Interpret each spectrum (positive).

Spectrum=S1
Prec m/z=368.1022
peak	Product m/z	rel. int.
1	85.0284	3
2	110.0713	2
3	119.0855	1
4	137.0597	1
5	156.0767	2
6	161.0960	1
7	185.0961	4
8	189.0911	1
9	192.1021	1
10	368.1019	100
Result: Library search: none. Candidate ion formulas, none certain: C14H18N5O5S+, score 0.14. Fragments with one fitting formula: 161.0960 C11H13O+, 156.0767 C6H10N3O2+, 119.0855 C9H11+, 110.0713 C5H8N3+, 85.0284 C4H5O2+. Commonly read as 110.0713 (histidine immonium), though other structures fit. Collision energy 30.

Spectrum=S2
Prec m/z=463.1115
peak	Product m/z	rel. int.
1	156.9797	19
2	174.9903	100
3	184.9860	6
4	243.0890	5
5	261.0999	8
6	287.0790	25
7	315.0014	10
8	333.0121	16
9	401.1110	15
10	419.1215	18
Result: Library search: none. Candidate ion formulas, none certain: C19H24KN2O9+, score 0.29. Neutral losses: CO2 to 419.1215, C6H8O6 to 287.0790. Collision energy 25.

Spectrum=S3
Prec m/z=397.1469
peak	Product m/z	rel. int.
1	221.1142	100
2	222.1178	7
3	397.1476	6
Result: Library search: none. No confident formula. Neutral losses: C6H8O6 to 221.1142. Collision energy 25.

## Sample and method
Study organism: Homo sapiens
Title: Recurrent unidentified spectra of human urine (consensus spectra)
